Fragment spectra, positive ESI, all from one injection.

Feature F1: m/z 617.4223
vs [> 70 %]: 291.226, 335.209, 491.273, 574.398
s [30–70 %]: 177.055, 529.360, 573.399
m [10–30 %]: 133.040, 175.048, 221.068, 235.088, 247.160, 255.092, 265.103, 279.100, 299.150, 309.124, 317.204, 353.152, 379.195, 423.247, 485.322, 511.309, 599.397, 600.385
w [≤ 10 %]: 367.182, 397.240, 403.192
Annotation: Ion formula C33H61O10+; adduct and structure open. A better scan would help confirm this. Much of the strong signal is not assigned to this ion. Retention time: 873 s.

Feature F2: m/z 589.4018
vs [> 70 %]: 133.085 [C6H13O3+], 291.230
s [30–70 %]: 165.090 [C10H13O2+], 247.204 [C17H27O+], 403.230 [C20H35O8+]
m [10–30 %]: 121.064 [C8H9O+], 177.111 [C8H17O4+], 209.116 [C12H17O3+], 335.255, 529.371 [C29H53O8+ (loss of CH4N2O)]
w [≤ 10 %]: 131.070 [C6H11O3+], 147.079 [C10H11O+], 149.094, 163.111, 167.107, 191.105, 211.131, 221.135 [C10H21O5+], 235.132, 245.189, 271.152, 273.219 [C19H29O+], 289.212, 289.253, 290.216, 315.178, 317.244, 359.203
Annotation: C30H57N2O9+; most likely C30H53NO9 as [M+NH4]+. No structure assigned. Retention time: 874 s.
Structure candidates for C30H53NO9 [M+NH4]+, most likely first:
- CCCCCCCCCc1ccc(OCCOCCOCCOCCOCCOCCOCCOC(N)=O)cc1 (in silico), p=11%
- other, p=89%

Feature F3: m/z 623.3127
vs [> 70 %]: 283.017, 341.303 [C21H41O3+], 443.250 [C21H41NaO6P+]
s [30–70 %]: 265.007, 623.312 [C27H53NaO12P+ precursor]
m [10–30 %]: 176.991 [C3H7NaO5P+], 203.051 [C6H12NaO6+], 461.260 [C21H43NaO7P+], 605.302 [C27H51NaO11P+ (loss of H2O)]
w [≤ 10 %]: 120.966, 121.064 [C8H9O+], 133.085, 357.053, 381.295
Annotation: Tentatively the lipid LPI 18:0 (C27H53O12P, [M+Na]+). A better scan would help confirm this. Retention time: 874 s.

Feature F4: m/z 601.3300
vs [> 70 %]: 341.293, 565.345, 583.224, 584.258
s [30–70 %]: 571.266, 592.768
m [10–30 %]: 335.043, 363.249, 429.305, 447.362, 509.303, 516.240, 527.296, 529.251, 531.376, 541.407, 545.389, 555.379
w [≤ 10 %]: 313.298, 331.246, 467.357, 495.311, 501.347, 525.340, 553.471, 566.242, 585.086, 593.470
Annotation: Best ion formula, uncertain: C27H54O12P+. A better scan would help confirm this. Much of the strong signal is not assigned to this ion. Retention time: 876 s.

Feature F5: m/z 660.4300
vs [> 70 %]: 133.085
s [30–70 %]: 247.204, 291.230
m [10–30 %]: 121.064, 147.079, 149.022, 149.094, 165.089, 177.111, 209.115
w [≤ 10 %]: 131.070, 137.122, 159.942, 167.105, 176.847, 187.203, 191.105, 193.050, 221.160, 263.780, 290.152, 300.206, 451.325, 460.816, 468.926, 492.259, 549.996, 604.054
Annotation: Candidate ion formulas, none certain: C34H62NO11+ (score 0.16, explains 91%). Retention time: 877 s.

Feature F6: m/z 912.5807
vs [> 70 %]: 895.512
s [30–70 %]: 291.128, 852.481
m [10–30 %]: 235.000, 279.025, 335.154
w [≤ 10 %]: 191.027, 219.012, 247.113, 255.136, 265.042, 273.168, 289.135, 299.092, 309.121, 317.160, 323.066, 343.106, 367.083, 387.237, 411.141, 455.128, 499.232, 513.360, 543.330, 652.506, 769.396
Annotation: Best ion formula, uncertain: C45H86NO17+. A better scan would help confirm this. Much of the strong signal is not assigned to this ion. Retention time: 880 s.

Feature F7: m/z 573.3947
vs [> 70 %]: 291.196 [C18H27O3+], 447.252 [C22H39O9+]
s [30–70 %]: 335.217, 485.351, 529.385, 530.379
m [10–30 %]: 133.038, 177.041, 221.088, 235.075 [C16H11O2+], 255.109 [C9H19O8+], 265.091 [C10H17O8+], 317.208, 323.150, 379.215, 555.306
w [≤ 10 %]: 175.048, 247.183, 253.100, 273.178, 279.121 [C15H19O5+], 309.135 [C16H21O6+], 353.204, 359.209, 403.261, 467.328, 513.255, 556.286
Annotation: C31H57O9+; most likely C31H56O9 as [M+H]+. No structure assigned. A better scan would help confirm this. Retention time: 881 s.
Structure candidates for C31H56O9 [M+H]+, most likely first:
- CCCCCCCCCc1ccc(OCCOCCOCCOCCOCCOCCOCCOCCO)cc1, p=43%
- CCCCCCC(C)(C)c1ccc(OCCOCCOCCOCCOCCOCCOCCOCCO)cc1, p=3%
- CCC(C)CCC(CC)c1ccc(OCCOCCOCCOCCOCCOCCOCCOCCO)cc1, p=3%
- other, p=51%

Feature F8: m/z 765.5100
vs [> 70 %]: 133.085 [C6H13O3+], 291.230 [C19H31O2+]
s [30–70 %]: 247.204 [C17H27O+]
m [10–30 %]: 121.064 [C8H9O+], 131.069 [C6H11O3+], 147.080 [C10H11O+], 165.090 [C10H13O2+], 177.111 [C8H17O4+]
w [≤ 10 %]: 117.089, 132.065, 149.095 [C10H13O+], 163.111, 167.106, 175.096 [C8H15O4+], 184.072, 191.105 [C12H15O2+], 193.121 [C12H17O2+], 209.117 [C12H17O3+], 211.132, 221.137, 255.160, 273.219, 289.251, 335.257 [C21H35O3+]
Annotation: Best ion formula, uncertain: C38H73N2O13+. Retention time: 883 s.

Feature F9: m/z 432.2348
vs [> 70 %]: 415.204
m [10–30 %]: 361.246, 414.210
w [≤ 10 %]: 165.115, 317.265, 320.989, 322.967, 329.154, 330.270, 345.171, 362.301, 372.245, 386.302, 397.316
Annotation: Best ion formula, uncertain: C24H34NO6+. A better scan would help confirm this. Retention time: 884 s.

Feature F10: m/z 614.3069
vs [> 70 %]: 135.079 [C9H11O+], 285.147 [C18H21O3+]
s [30–70 %]: 133.064 [C9H9O+], 173.095 [C12H13O+]
m [10–30 %]: 219.100 [C13H15O3+], 325.178 [C21H25O3+], 419.218 [C27H31O4+], 597.281 [C37H41O7+ (loss of NH3)]
w [≤ 10 %]: 105.069, 107.048, 179.069, 191.105, 227.199, 267.136 [C18H19O2+], 313.141 [C19H21O4+], 353.172, 417.203 [C27H29O4+], 457.234 [C30H33O4+]
Annotation: [M+NH4]+ of C37H40O7; a weak lead is CC(C)(c1ccc(OCC(O)COc2ccc(Cc3ccc(OCC4CO4)cc3)cc2)cc1)c1ccc(OCC2CO2)cc1 or something close to it. Retention time: 884 s.

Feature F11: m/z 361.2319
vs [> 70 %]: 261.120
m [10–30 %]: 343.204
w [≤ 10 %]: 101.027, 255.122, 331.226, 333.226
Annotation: Best ion formula, uncertain: C20H34NaO4+. Another ion of the same compound would help confirm this. Much of the strong signal is not assigned to this ion. Retention time: 885 s.

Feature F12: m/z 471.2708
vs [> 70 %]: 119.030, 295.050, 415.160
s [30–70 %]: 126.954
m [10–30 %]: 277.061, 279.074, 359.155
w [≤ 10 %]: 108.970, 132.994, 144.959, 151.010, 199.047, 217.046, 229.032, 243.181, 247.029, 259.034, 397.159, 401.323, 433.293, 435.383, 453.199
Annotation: Best ion formula, uncertain: C28H39O6+. A better scan would help confirm this. Much of the strong signal is not assigned to this ion. Retention time: 887 s.

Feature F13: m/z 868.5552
vs [> 70 %]: 851.552
s [30–70 %]: 808.560
m [10–30 %]: 235.048, 291.166, 335.213
w [≤ 10 %]: 191.029, 219.039, 247.127, 255.084, 273.174, 279.063 [C17H11O4+], 289.200, 299.142 [C22H19O+], 305.166, 317.178, 323.162 [C21H23O3+], 343.148, 367.123 [C14H23O11+], 411.166, 455.259, 725.400 [C34H61O16+], 807.591, 850.579, 852.463
Annotation: Best ion formula, uncertain: C43H82NO16+. A better scan would help confirm this. Retention time: 889 s.

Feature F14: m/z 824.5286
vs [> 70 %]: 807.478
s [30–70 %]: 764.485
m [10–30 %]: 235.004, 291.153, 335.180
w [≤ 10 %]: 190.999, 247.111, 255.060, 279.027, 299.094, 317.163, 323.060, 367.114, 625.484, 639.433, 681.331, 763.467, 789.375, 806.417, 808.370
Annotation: Ion formula C41H78NO15+; adduct and structure open. A better scan would help confirm this. Much of the strong signal is not assigned to this ion. Retention time: 894 s.

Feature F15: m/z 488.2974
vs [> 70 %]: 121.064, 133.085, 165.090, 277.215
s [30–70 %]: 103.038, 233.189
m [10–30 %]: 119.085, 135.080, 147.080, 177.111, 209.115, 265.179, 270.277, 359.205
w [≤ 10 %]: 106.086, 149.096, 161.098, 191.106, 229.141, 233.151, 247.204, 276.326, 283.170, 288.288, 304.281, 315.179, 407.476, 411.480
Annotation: Candidate ion formulas, none certain: C28H42NO6+ (score 0.33, explains 100%); C21H47NO9P+ (score 0.13, explains 100%). By mass alone: 106.086 C4H12NO2+. Retention time: 895 s.

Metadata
Species: Homo sapiens
MS platform: LTQ Orbitrap Velos
Study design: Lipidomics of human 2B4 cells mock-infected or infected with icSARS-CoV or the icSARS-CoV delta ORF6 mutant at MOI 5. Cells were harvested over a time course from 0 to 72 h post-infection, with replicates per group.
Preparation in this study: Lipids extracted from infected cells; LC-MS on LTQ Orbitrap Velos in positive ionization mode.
Dose: MOI 5
Method: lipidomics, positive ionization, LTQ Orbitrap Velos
Treatment: icSARS-CoV delta ORF6 mutant infection
Strain: 2B4
Material: cells
Time: 72 h post-infection
Data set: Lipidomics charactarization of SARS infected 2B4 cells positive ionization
Keywords: proteomics
